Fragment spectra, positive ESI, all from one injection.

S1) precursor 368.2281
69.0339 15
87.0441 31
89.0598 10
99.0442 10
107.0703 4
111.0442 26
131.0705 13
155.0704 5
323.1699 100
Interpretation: Likely formula C17H29N5O4 ([M+H]+, ion C17H30N5O4+). A better scan would help confirm this. Confidence 0.86. RT 1.4 min.
Assigned peaks: 69.0339 C4H5O+; 87.0441 C4H7O2+; 99.0442 C5H7O2+; 107.0703 C4H11O3+; 111.0442 C6H7O2+; 131.0705 C6H11O3+; 155.0704 C8H11O3+

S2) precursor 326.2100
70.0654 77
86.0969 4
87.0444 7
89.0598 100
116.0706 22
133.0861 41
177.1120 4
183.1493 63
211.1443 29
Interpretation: Formula candidates: C13H32N3O4S+ 0.55. The first would be C13H31N3O4S as [M+H]+. Under C13H32N3O4S+: peaks explained: 211.1443 C11H19N2O2+, 183.1493 C10H19N2O+, 177.1120 C8H17O4+, 133.0861 C6H13O3+, 116.0706 C5H10NO2+, 89.0598 C4H9O2+, 87.0444 C4H7O2+, 86.0969 C5H12N+, 70.0654 C4H8N+. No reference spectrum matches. RT 1.6 min.

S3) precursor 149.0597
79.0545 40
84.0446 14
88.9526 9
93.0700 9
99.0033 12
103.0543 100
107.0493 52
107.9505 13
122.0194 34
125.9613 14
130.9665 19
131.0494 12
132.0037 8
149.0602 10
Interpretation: Likely formula C9H8O2 ([M+H]+, ion C9H9O2+). Confidence 0.72. RT 0.5 min.
Assigned peaks: 79.0545 C6H7+ loss of C3H2O2; 93.0700 C7H9+ loss of C2O2; 103.0543 C8H7+ loss of CH2O2; 107.0493 C7H7O+ loss of C2H2O; 131.0494 C9H7O+ loss of H2O; 149.0602 C9H9O2+ (precursor)

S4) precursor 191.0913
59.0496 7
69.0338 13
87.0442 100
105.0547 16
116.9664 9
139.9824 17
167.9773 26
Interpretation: Likely formula C8H14O5 ([M+H]+, ion C8H15O5+). Confidence 0.88. RT 1.5 min.
Ranked candidates for C8H14O5 [M+H]+: CC(O)CC(=O)OC(C)CC(=O)O, p=19%; none of these, p=81%
Assigned peaks: 59.0496 C3H7O+; 69.0338 C4H5O+; 87.0442 C4H7O2+; 105.0547 C4H9O3+ loss of C4H6O2

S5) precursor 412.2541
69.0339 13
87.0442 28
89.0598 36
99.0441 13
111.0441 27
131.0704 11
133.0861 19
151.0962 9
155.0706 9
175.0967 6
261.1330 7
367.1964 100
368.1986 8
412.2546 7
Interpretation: Tentative composition C18H38NO9+. The call may need more than this one scan. Confidence 0.59. RT 1.6 min.
Assigned peaks: 69.0339 C4H5O+; 87.0442 C4H7O2+; 89.0598 C4H9O2+; 99.0441 C5H7O2+; 111.0441 C6H7O2+; 131.0704 C6H11O3+; 133.0861 C6H13O3+; 151.0962 C6H15O4+; 155.0706 C8H11O3+; 175.0967 C8H15O4+; 367.1964 C16H31O9+ loss of C2H7N; 412.2546 C18H38NO9+ (precursor)

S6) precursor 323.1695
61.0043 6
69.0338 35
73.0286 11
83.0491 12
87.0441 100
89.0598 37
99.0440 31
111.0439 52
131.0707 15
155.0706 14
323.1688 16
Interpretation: Tentative composition C15H23N4O4+. A better scan would help confirm this. Confidence 0.64. RT 1.3 min.
Assigned peaks: 69.0338 C4H5O+; 73.0286 C3H5O2+; 83.0491 C5H7O+; 87.0441 C4H7O2+; 99.0440 C5H7O2+; 111.0439 C6H7O2+; 131.0707 C6H11O3+; 155.0706 C8H11O3+; 323.1688 C15H23N4O4+ (precursor)

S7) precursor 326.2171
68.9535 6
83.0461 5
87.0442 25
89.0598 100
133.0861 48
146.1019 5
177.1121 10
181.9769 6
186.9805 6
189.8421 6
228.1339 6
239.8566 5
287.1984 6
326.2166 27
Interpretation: Likely formula C14H28O7 ([M+NH4]+, ion C14H32NO7+). Confidence 0.89. RT 2.0 min.
Ranked candidates: 21-Crown-7, C1COCCOCCOCCOCCOCCOCCO1 as [M+NH4]+, p=26%; C=COCCOCCOCCOCCOCCOCCO as [M+NH4]+, p=12%; 2-methyl-1,3,6,9,12,15,18-heptaoxacycloicosane, CC1OCCOCCOCCOCCOCCOCCO1 as [M+NH4]+, p=7%; NCCOCCOCCOCCOCCOCCOCCO as [M+H]+, p=3%; none of these, p=52%
Assigned peaks: 87.0442 C4H7O2+; 89.0598 C4H9O2+; 133.0861 C6H13O3+; 177.1121 C8H17O4+; 326.2166 C14H32NO7+ (precursor)

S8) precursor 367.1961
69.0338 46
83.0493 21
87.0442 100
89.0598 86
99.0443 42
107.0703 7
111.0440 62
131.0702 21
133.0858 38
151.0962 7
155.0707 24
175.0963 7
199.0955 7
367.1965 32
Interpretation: Likely formula C16H30O9 ([M+H]+, ion C16H31O9+). Confidence 0.75. RT 1.6 min.
Ranked candidates for C16H30O9 [M+H]+: OCCOCCOCCOC=COC=COCCOCCOCCO, p=40%; OCCOCCOCCOC1COC2C(OCCOCCO)COC12 (in silico), p=6%; none of these, p=54%
Assigned peaks: 69.0338 C4H5O+; 83.0493 C5H7O+; 87.0442 C4H7O2+; 89.0598 C4H9O2+; 99.0443 C5H7O2+; 107.0703 C4H11O3+; 111.0440 C6H7O2+; 131.0702 C6H11O3+; 133.0858 C6H13O3+; 151.0962 C6H15O4+; 155.0707 C8H11O3+; 175.0963 C8H15O4+; 367.1965 C16H31O9+ (precursor)

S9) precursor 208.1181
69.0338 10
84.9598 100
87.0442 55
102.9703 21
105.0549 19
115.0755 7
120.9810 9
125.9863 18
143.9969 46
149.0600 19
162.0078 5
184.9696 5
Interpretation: Likely formula C8H14O5 ([M+NH4]+, ion C8H18NO5+). Some main peaks are unassigned, so the spectrum may be mixed. RT 1.6 min.

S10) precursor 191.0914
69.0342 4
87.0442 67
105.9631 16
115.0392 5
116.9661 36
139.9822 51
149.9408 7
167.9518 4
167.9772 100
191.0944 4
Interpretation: Likely formula C8H14O5 ([M+H]+, ion C8H15O5+). Some main peaks are unassigned, so the spectrum may be mixed. RT 1.2 min.

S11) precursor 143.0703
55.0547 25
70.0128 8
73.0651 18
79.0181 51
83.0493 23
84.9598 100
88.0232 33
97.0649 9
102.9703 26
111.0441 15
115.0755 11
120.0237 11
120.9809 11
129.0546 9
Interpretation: The ion is C7H11O3+. A better scan would help confirm this. Some main peaks are unassigned, so the spectrum may be mixed. RT 1.8 min.

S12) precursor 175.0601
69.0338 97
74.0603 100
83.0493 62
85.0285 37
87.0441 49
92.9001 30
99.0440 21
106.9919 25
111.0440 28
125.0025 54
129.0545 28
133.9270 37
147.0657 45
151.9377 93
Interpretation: The ion is C7H11O5+. Confidence 0.99. RT 0.6 min.
Ranked candidates: O=COC1COC2C(O)COC12 as [M+H]+, p=29%; O=COC(CO)C1OCC(O)C1O as [M+H-H2O]+, p=6%; [2-(3,4-dihydroxyoxolan-2-yl)-2-hydroxyethyl] formate, O=COCC(O)C1OCC(O)C1O as [M+H-H2O]+, p=3%; none of these, p=62%
Assigned peaks: 69.0338 C4H5O+; 83.0493 C5H7O+ loss of C2H4O4; 85.0285 C4H5O2+ loss of C3H6O3; 87.0441 C4H7O2+ loss of C3H4O3; 99.0440 C5H7O2+ loss of C2H4O3; 111.0440 C6H7O2+ loss of CH2O2 + H2O; 129.0545 C6H9O3+ loss of CH2O2; 147.0657 C6H11O4+ loss of CO

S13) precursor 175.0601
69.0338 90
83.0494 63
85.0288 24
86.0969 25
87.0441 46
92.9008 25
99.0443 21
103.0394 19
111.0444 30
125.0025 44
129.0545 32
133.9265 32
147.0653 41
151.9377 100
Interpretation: Mass differences fit CO to 147.0653, CH2O2 to 129.0545, CH2O2 + H2O to 111.0444. Low-mass fragments fit 111.0444 C6H7O2+, 103.0394 C4H7O3+, 99.0443 C5H7O2+, 87.0441 C4H7O2+, 85.0288 C4H5O2+, 83.0494 C5H7O+, 69.0338 C4H5O+. No confident formula. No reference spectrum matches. RT 1.8 min.

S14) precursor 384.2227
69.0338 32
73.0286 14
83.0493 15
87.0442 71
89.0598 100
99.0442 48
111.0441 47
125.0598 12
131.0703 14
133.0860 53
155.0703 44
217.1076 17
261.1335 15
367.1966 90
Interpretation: Likely formula C16H30O9 ([M+NH4]+, ion C16H34NO9+). Confidence 0.80. RT 1.6 min.
Ranked candidates for C16H30O9 [M+NH4]+: OCCOCCOCCOC=COC=COCCOCCOCCO, p=26%; none of these, p=74%
Assigned peaks: 69.0338 C4H5O+; 73.0286 C3H5O2+; 83.0493 C5H7O+; 87.0442 C4H7O2+; 89.0598 C4H9O2+; 99.0442 C5H7O2+; 111.0441 C6H7O2+; 125.0598 C7H9O2+; 131.0703 C6H11O3+; 133.0860 C6H13O3+; 155.0703 C8H11O3+; 367.1966 C16H31O9+ loss of NH3

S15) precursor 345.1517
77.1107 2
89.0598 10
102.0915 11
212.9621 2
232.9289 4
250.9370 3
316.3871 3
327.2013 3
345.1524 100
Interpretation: Tentative composition C15H22N4NaO4+. This ion alone may not settle the call. Confidence 0.60. RT 1.3 min.
Assigned peaks: 102.0915 C5H12NO+; 345.1524 C15H22N4NaO4+ (precursor)

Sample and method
Source given for the study: environmental samples
MS platform: Q Exactive
Preparation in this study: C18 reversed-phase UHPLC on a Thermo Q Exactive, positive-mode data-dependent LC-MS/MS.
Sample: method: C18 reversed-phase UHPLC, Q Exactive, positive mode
Data set: EMP 500 Metabolomics
